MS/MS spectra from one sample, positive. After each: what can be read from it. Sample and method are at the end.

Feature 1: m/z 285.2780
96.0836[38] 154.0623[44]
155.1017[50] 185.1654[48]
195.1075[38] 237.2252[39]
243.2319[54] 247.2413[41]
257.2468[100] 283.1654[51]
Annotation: Tentative composition C18H37O2+. A better scan would help confirm this. Much of the strong signal is not assigned to this ion. Elutes at 0.9 min.

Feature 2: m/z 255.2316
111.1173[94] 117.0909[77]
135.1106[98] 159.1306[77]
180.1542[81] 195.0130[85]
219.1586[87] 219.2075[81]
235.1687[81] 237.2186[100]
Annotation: Tentative composition C16H31O2+. Much of the strong signal is not assigned to this ion. Elutes at 1.9 min.

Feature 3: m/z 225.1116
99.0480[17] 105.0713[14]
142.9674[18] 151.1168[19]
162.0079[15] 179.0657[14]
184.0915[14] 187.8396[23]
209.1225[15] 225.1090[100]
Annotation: Tentative composition C10H18NaO4+. This ion alone may not settle the call. Much of the strong signal is not assigned to this ion. Elutes at 4.1 min.

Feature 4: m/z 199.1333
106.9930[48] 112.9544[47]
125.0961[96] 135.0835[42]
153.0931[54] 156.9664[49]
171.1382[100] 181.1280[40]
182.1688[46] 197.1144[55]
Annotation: Tentative composition C11H19O3+. This ion alone may not settle the call. Much of the strong signal is not assigned to this ion. Elutes at 4.5 min.

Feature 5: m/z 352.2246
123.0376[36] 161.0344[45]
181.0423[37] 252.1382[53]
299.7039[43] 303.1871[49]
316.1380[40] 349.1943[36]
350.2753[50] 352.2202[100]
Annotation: Tentative composition C18H35KNO3+. This ion alone may not settle the call. Elutes at 4.6 min.

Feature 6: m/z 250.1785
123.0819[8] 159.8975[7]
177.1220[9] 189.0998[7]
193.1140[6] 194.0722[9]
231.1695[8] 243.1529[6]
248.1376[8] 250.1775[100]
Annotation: Tentative composition C13H25NNaO2+. This ion alone may not settle the call. Elutes at 4.6 min.

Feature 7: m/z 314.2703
109.0993[11] 248.2418[18]
261.2245[14] 276.2316[13]
278.2488[100](C18H32NO+ (loss of 2 H2O)) 279.2445[24]
296.2602[10](C18H34NO2+ (loss of H2O)) 297.2683[11]
312.1718[9] 314.2661[9](C18H36NO3+ (precursor))
Annotation: Tentative composition C18H36NO3+. Elutes at 4.6 min.

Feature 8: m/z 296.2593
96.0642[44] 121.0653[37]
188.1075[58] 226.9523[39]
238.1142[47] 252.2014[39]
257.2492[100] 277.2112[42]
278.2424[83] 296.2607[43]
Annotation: Tentative composition C18H34NO2+. This ion alone may not settle the call. Much of the strong signal is not assigned to this ion. Elutes at 4.6 min.

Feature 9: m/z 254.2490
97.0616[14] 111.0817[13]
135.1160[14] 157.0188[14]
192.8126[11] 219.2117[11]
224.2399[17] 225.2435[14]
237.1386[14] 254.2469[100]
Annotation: Tentative composition C16H32NO+. A better scan would help confirm this. Elutes at 5.0 min.

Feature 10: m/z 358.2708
113.0709[16](C5H9N2O+) 159.0763[60](C6H11N2O3+ (loss of C12H25NO))
161.1001[16] 236.2168[20]
263.1462[17] 278.1774[16]
323.2456[17] 341.2462[100](C18H33N2O4+ (loss of NH3))
342.2500[47] 356.2789[39]
Annotation: Likely formula C18H35N3O4 ([M+H]+, ion C18H36N3O4+). A better scan would help confirm this. Elutes at 5.1 min.

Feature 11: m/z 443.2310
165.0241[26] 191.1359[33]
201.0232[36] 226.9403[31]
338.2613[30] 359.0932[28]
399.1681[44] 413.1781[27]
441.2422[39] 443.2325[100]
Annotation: Tentative composition C28H31N2O3+. A better scan would help confirm this. Much of the strong signal is not assigned to this ion. Elutes at 5.2 min.

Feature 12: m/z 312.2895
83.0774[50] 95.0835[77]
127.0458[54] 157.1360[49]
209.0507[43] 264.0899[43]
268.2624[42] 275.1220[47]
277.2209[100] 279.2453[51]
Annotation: Tentative composition C19H38NO2+. Much of the strong signal is not assigned to this ion. Elutes at 5.2 min.

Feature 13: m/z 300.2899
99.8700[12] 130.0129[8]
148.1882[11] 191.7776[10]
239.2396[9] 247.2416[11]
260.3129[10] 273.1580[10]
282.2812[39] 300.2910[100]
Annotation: Tentative composition C18H38NO2+. Elutes at 5.4 min.

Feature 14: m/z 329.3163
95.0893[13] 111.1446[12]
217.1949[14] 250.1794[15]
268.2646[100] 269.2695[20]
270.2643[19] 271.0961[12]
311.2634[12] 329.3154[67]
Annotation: Tentative composition C19H41N2O2+. Elutes at 5.4 min.

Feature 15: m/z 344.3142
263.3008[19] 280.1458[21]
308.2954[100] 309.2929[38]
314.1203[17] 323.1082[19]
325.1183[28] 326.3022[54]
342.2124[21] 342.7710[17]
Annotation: Tentative composition C20H42NO3+. Much of the strong signal is not assigned to this ion. Elutes at 5.5 min.

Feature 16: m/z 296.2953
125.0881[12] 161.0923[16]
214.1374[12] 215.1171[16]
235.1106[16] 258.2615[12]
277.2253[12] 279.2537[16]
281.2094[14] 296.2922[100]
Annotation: Tentative composition C19H38NO+. This ion alone may not settle the call. Elutes at 5.8 min.

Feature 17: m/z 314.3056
95.0854[7](C7H11+) 121.1018[8](C9H13+ (loss of C10H27NO2))
135.1228[10] 266.2824[7](C18H36N+ (loss of CH4O2))
284.9836[7] 295.2174[9]
296.2970[100](C19H38NO+ (loss of H2O)) 297.2997[28]
312.2280[10] 314.3077[27](C19H40NO2+ (precursor))
Annotation: Tentative composition C19H40NO2+. A better scan would help confirm this. Elutes at 5.8 min.

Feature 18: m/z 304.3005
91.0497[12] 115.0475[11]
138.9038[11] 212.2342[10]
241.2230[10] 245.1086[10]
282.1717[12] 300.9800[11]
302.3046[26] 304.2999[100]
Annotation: Tentative composition C21H38N+. A better scan would help confirm this. Elutes at 5.8 min.

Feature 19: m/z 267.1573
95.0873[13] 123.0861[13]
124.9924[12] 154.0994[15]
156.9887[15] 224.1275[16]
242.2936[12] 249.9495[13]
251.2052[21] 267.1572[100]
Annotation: Tentative composition C13H24NaO4+. This ion alone may not settle the call. Much of the strong signal is not assigned to this ion. Elutes at 5.8 min.

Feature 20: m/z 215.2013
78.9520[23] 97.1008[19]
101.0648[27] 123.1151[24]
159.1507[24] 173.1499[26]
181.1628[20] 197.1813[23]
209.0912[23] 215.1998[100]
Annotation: Tentative composition C13H27O2+. A better scan would help confirm this. Much of the strong signal is not assigned to this ion. Elutes at 6.7 min.

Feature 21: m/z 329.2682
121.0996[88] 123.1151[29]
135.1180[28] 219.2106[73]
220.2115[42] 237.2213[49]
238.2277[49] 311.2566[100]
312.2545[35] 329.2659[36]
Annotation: Tentatively the lipid MG 16:1 (C19H36O4, [M+H]+). Much of the strong signal is not assigned to this ion. Elutes at 7.0 min.

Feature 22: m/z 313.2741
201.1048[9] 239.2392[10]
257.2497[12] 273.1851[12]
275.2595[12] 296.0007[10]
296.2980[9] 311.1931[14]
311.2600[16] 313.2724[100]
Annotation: Tentative composition C19H37O3+. This ion alone may not settle the call. Elutes at 7.3 min.

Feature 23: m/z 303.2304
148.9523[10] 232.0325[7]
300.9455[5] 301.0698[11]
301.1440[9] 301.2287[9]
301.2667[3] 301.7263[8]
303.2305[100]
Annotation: Tentative composition C18H32NaO2+. This ion alone may not settle the call. Elutes at 7.5 min.

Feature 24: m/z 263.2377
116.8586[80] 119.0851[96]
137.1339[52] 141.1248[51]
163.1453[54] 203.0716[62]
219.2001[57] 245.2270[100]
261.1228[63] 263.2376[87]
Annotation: Tentative composition C18H31O+. Much of the strong signal is not assigned to this ion. Elutes at 7.7 min.

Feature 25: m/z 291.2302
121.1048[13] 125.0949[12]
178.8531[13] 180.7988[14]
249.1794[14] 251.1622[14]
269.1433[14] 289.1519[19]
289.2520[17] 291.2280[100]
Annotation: Tentative composition C17H32NaO2+. This ion alone may not settle the call. Much of the strong signal is not assigned to this ion. Elutes at 7.7 min.

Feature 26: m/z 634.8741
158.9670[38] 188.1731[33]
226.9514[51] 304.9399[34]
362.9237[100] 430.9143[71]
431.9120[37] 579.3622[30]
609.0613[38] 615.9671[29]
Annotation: Reads as inorganic or metal-containing ion. Elutes at 8.7 min.

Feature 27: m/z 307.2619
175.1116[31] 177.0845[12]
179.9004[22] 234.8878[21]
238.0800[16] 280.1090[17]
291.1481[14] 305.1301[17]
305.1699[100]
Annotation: Ion formula C18H36NaO2+; adduct and structure open. This ion alone may not settle the call. Much of the strong signal is not assigned to this ion. Elutes at 9.1 min.

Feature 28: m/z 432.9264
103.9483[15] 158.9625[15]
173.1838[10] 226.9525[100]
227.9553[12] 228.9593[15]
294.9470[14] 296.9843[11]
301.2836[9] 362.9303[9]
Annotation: Reads as inorganic or metal-containing ion. Elutes at 9.7 min.

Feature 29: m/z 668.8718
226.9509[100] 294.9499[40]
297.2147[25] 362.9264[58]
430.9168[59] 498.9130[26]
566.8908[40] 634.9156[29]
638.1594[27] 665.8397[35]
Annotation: Reads as inorganic or metal-containing ion. Elutes at 9.9 min.

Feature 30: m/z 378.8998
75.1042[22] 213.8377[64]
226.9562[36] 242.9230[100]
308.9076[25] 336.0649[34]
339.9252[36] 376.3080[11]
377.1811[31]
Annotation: Reads as inorganic or metal-containing ion. Elutes at 10.0 min.

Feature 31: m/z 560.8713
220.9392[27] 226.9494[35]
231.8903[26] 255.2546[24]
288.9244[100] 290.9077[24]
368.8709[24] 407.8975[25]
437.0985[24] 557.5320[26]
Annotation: Reads as inorganic or metal-containing ion. Elutes at 10.0 min.

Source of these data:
Sample origin: Homo sapiens
Mass spectrometer: maXis
Preparation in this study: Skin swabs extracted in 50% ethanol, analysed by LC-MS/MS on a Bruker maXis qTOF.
Time: day 5
Material: facial skin swab
Dataset: 3D molecular analysis of skin surface Time Course -man-Face. MS/MS Data
